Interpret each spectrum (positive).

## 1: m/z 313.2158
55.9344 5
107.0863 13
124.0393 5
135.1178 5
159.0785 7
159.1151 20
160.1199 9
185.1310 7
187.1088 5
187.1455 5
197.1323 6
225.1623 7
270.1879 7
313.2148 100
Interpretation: Best ion formula, uncertain: C21H29O2+. Retention time: 443 s.

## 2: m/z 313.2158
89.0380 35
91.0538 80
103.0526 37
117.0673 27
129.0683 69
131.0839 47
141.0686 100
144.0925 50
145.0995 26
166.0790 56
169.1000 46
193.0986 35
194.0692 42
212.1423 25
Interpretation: Best ion formula, uncertain: C21H29O2+. Retention time: 444 s.

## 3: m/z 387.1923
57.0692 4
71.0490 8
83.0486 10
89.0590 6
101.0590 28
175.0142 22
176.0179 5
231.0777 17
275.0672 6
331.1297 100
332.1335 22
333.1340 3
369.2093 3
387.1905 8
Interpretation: Best ion formula, uncertain: C21H27N2O5+. Retention time: 444 s.
Peak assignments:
  387.1905 = C21H27N2O5+ precursor
  331.1297 = C17H19N2O5+ (C4H8 lost)
  275.0672 = C13H11N2O5+
  101.0590 = C5H9O2+
  83.0486 = C5H7O+
  71.0490 = C4H7O+
  57.0692 = C4H9+

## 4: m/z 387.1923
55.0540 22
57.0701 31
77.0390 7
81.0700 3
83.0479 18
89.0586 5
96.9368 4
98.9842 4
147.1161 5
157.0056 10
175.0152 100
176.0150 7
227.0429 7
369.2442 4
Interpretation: Ion C19H32O6P+, likely [M+H]+ of C19H31O6P; structure open. Retention time: 444 s.
Peak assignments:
  175.0152 = C6H8O4P+
  157.0056 = C6H6O3P+
  147.1161 = C11H15+
  89.0586 = C4H9O2+
  77.0390 = C6H5+
  57.0701 = C4H9+
  55.0540 = C4H7+
Ranked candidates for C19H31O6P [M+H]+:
  CC(C)(C)c1ccc(OP2(=O)OCC(CO)(CO)CO2)c(C(C)(C)C)c1 (in silico), p=0.17
  none of these, p=0.83

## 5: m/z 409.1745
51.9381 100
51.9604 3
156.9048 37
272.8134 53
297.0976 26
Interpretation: Best ion formula, uncertain: C19H31NaO6P+. This ion alone may not settle the call. Much of the strong signal is not assigned to this ion. Retention time: 445 s.

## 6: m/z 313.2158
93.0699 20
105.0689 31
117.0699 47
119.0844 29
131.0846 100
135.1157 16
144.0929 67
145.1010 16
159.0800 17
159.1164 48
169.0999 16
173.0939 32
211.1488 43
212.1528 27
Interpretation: Ion C21H29O2+, likely [M+H]+ of C21H28O2; structure open. Retention time: 446 s.
Peak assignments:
  211.1488 = C16H19+
  159.1164 = C12H15+
  159.0800 = C11H11O+
  145.1010 = C11H13+
  144.0929 = C11H12+•
  135.1157 = C10H15+
  131.0846 = C10H11+
  119.0844 = C9H11+
  117.0699 = C9H9+
  105.0689 = C8H9+
  93.0699 = C7H9+
Ranked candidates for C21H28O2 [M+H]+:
  dydrogesterone, CC(=O)C1CCC2C3C=CC4=CC(=O)CCC4(C)C3CCC12C, p=0.32
  C#CC1(O)CCC2C3C(C)CC4=CC(=O)CCC4C3CCC21C, p=0.19
  CC12CCC3C(CCC4=CC(=O)C5CCCC43C5)C1CCC2=O, p=0.05
  none of these, p=0.44

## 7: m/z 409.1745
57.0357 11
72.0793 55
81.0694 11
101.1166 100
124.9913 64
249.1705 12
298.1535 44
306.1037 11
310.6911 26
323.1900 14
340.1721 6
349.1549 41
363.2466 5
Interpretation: Best ion formula, uncertain: C21H26N2NaO5+. This ion alone may not settle the call. Much of the strong signal is not assigned to this ion. Retention time: 447 s.

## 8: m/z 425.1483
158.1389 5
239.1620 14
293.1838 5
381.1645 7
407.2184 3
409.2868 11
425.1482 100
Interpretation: Best ion formula, uncertain: C19H31KO6P+. This ion alone may not settle the call. Retention time: 447 s.

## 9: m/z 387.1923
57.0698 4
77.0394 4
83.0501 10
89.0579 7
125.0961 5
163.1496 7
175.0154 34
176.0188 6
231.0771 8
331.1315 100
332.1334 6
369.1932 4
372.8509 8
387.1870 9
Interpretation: Best ion formula, uncertain: C21H27N2O5+. A better scan would help confirm this. Retention time: 447 s.

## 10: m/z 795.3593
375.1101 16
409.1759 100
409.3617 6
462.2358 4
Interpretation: Best ion formula, uncertain: C38H62NaO12P2+. This ion alone may not settle the call. Retention time: 448 s.

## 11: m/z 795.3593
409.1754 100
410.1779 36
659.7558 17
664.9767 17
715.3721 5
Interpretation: Best ion formula, uncertain: C38H62NaO12P2+. This ion alone may not settle the call. Retention time: 448 s.

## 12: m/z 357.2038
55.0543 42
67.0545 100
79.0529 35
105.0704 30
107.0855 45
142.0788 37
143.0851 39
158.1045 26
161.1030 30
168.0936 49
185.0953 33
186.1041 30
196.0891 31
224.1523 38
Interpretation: Best ion formula, uncertain: C20H30NaO4+. Retention time: 449 s.
Peak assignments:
  196.0891 = C14H12O+•
  186.1041 = C13H14O+•
  185.0953 = C13H13O+
  168.0936 = C13H12+•
  143.0851 = C11H11+
  107.0855 = C8H11+
  105.0704 = C8H9+
  67.0545 = C5H7+
  55.0543 = C4H7+

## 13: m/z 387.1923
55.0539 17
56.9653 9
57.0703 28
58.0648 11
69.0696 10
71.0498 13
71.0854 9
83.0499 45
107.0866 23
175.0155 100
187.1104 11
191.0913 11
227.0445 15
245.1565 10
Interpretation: Best ion formula, uncertain: C21H27N2O5+. A better scan would help confirm this. Retention time: 449 s.
Peak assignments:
  227.0445 = C12H7N2O3+
  191.0913 = C8H15O5+
  187.1104 = C13H15O+
  83.0499 = C5H7O+
  71.0854 = C5H11+
  71.0498 = C4H7O+
  69.0696 = C5H9+
  58.0648 = C3H8N+
  57.0703 = C4H9+
  55.0539 = C4H7+

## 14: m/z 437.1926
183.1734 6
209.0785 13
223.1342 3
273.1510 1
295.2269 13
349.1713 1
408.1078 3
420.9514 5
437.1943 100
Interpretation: Best ion formula, uncertain: C24H30NaO6+. A better scan would help confirm this. Retention time: 451 s.

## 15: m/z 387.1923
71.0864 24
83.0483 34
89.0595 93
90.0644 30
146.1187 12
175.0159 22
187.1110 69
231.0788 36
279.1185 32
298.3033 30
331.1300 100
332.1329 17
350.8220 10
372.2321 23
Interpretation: Best ion formula, uncertain: C21H27N2O5+. A better scan would help confirm this. Retention time: 451 s.
Peak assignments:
  331.1300 = C17H19N2O5+ (C4H8 lost)
  187.1110 = C13H15O+
  83.0483 = C5H7O+
  71.0864 = C5H11+

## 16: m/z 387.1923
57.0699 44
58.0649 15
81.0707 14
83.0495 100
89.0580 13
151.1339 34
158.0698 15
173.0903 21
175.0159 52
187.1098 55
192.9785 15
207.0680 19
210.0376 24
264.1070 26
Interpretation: Best ion formula, uncertain: C21H27N2O5+. A better scan would help confirm this. Much of the strong signal is not assigned to this ion. Retention time: 451 s.

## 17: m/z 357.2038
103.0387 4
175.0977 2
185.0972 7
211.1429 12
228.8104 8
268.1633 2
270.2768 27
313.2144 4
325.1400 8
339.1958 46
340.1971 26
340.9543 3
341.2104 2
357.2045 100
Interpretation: Best ion formula, uncertain: C20H30NaO4+. Retention time: 452 s.

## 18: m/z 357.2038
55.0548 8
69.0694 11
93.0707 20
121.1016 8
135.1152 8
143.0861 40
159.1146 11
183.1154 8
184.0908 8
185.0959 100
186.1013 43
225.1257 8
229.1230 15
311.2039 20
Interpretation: Ion C20H30NaO4+, likely [M+Na]+ of C20H30O4; structure open. A better scan would help confirm this. Retention time: 452 s.
Peak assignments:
  229.1230 = C15H17O2+
  225.1257 = C14H18NaO+
  185.0959 = C13H13O+
  143.0861 = C11H11+
  121.1016 = C9H13+
  93.0707 = C7H9+
  69.0694 = C5H9+
  55.0548 = C4H7+

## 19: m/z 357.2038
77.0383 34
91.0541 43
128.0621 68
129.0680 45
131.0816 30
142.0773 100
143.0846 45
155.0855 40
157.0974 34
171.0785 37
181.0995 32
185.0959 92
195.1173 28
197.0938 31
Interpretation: Ion C20H30NaO4+, likely [M+Na]+ of C20H30O4; structure open. A better scan would help confirm this. Retention time: 452 s.
Peak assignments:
  197.0938 = C12H14NaO+
  195.1173 = C15H15+
  185.0959 = C13H13O+
  171.0785 = C10H12NaO+
  155.0855 = C12H11+
  143.0846 = C11H11+
  142.0773 = C11H10+•
  128.0621 = C10H8+•
  91.0541 = C7H7+
  77.0383 = C6H5+

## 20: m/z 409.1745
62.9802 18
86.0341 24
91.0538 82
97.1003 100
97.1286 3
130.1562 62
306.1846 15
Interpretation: Best ion formula, uncertain: C21H26N2NaO5+. This ion alone may not settle the call. Retention time: 453 s.
Peak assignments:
  97.1003 = C7H13+
  91.0538 = C7H7+

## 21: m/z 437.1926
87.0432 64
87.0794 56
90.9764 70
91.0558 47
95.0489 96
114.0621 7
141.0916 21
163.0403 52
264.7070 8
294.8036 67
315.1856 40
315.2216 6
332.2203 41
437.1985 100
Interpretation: Small ions: 141.0916 C8H13O2+, 87.0432 C4H7O2+. Retention time: 453 s.

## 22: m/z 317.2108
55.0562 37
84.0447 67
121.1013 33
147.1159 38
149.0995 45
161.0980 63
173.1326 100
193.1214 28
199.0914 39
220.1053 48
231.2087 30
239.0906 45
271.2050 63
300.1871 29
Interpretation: The ion is C20H29O3+. Retention time: 453 s.

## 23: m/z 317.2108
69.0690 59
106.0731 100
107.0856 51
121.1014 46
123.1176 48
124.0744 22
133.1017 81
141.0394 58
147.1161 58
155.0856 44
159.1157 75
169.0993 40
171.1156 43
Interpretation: Best ion formula, uncertain: C20H29O3+. Retention time: 453 s.
Peak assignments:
  171.1156 = C13H15+
  159.1157 = C12H15+
  155.0856 = C12H11+
  147.1161 = C11H15+
  133.1017 = C10H13+
  123.1176 = C9H15+
  121.1014 = C9H13+
  107.0856 = C8H11+
  69.0690 = C5H9+
Ranked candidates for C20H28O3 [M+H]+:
  Koumbalone A, CC1=CC(=O)C(O)C(C)=CCC(=O)C(C)=CC2C(CC1)C2(C)C, p=0.11
  14-Dehydroagrostistachin, CC1=CC(=O)CC(C)=CC(O)C(=O)C(C)=CC2C(CC1)C2(C)C, p=0.07
  Microclavatin, CC1=CC2C(CCC(C)CC(=O)C3OC3(C)C=CC1=O)C2(C)C, p=0.07
  none of these, p=0.75

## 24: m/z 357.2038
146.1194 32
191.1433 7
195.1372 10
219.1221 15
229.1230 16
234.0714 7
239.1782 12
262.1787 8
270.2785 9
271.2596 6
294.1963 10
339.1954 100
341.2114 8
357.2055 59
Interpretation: Best ion formula, uncertain: C20H30NaO4+. A better scan would help confirm this. Retention time: 454 s.

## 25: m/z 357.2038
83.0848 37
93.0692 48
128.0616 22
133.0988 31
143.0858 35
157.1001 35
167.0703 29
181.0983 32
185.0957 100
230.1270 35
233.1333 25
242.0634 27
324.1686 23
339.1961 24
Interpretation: Tentatively delta-12-PGJ2 (LMFA03010020), CCCCCC(O)CC=C1C(=O)C=CC1CC=CCCCC(=O)O (C20H30O4, [M+Na]+). Retention time: 455 s.
Peak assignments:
  233.1333 = C18H17+
  230.1270 = C13H19NaO2+•
  185.0957 = C13H13O+
  167.0703 = C9H11O3+
  157.1001 = C12H13+
  143.0858 = C11H11+
  128.0616 = C10H8+•
  93.0692 = C7H9+
  83.0848 = C6H11+
Ranked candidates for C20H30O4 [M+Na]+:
  delta-12-PGJ2 (LMFA03010020), CCCCCC(O)CC=C1C(=O)C=CC1CC=CCCCC(=O)O, p=0.56
  none of these, p=0.44

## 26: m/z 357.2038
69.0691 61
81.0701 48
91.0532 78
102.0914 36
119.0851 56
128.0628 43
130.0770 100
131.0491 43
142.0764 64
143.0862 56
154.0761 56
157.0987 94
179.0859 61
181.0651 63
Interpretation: Best ion formula, uncertain: C20H30NaO4+. A better scan would help confirm this. Retention time: 455 s.
Peak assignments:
  181.0651 = C13H9O+
  179.0859 = C14H11+
  143.0862 = C11H11+
  131.0491 = C9H7O+
  130.0770 = C10H10+•
  128.0628 = C10H8+•
  119.0851 = C9H11+
  91.0532 = C7H7+
  81.0701 = C6H9+
  69.0691 = C5H9+

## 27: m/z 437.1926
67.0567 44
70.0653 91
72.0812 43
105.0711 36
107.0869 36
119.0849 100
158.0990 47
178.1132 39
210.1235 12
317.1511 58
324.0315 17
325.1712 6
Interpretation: Small ions: 119.0849 C9H11+, 72.0812 C4H10N+, 70.0653 C4H8N+. Possible markers: 70.0653 (proline immonium). Retention time: 456 s.

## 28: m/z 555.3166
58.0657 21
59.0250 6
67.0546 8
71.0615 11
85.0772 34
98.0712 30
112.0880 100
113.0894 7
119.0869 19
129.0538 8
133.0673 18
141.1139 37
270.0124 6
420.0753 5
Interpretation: Small ions: 67.0546 C5H7+, 58.0657 C3H8N+. Retention time: 457 s.

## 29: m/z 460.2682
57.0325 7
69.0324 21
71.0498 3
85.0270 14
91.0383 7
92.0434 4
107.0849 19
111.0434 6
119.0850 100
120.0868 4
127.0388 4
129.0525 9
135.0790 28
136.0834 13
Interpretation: Small ions: 119.0850 C9H11+, 107.0849 C8H11+, 91.0383 C3H7O3+, 57.0325 C3H5O+. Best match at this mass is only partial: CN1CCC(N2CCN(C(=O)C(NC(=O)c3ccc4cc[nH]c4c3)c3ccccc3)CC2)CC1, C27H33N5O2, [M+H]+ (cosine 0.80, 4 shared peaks). Retention time: 458 s.

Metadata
Organism: Tolypocladium inflatum
Mass spectrometer: 6545 Q-TOF LC/MS
Preparation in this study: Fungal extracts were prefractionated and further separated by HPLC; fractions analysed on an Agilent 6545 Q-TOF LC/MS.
Study design: Prefractions and HPLC fractions from four Tolypocladium fungal species were analysed by LC-MS and molecular networking to find peptaibols and related peptides such as tolypocladamide. The runs include methanol blanks and successive fractionation steps of T. inflatum.
Study: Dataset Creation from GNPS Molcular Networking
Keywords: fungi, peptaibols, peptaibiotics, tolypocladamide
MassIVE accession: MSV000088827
